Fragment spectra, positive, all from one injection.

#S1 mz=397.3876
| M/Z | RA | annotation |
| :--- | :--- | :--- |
| 95.0868 | 28 | C7H11+ |
| 105.0709 | 35 | C8H9+ |
| 107.0866 | 34 | C8H11+ |
| 109.1020 | 25 | C8H13+ |
| 133.1043 | 24 |  |
| 147.1185 | 67 | C11H15+ |
| 161.1350 | 51 |  |
| 176.9714 | 100 |  |
| 215.1821 | 26 | C16H23+ |
| 397.3840 | 40 | C29H49+ precursor |
Ion formula probably C29H49+. This scan alone may not settle the call. Elutes at 9.2 min.

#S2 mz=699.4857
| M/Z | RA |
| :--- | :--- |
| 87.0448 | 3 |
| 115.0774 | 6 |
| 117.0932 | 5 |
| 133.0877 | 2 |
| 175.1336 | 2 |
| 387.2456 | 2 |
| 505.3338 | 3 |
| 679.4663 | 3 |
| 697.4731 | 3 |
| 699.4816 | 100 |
Tentatively the lipid PC 30:4 (C38H68NO8P, [M+H]+). What was isolated is the M+1 isotope of that ion. Elutes at 9.1 min.

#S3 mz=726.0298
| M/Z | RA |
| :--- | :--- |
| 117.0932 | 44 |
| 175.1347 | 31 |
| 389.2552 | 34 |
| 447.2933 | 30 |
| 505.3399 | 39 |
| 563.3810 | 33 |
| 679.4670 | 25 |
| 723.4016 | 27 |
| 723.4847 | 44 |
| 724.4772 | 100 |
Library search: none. No formula scored well. Elutes at 9.2 min.

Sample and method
Species named by the depositors: Homo sapiens
Acquired on: maXis
Preparation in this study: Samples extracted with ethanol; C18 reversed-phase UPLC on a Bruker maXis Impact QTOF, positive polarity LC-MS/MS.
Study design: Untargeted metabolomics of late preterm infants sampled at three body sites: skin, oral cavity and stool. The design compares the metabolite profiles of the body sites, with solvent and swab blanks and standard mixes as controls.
Method: C18 RP-UPLC maXis Impact positive mode
Accession: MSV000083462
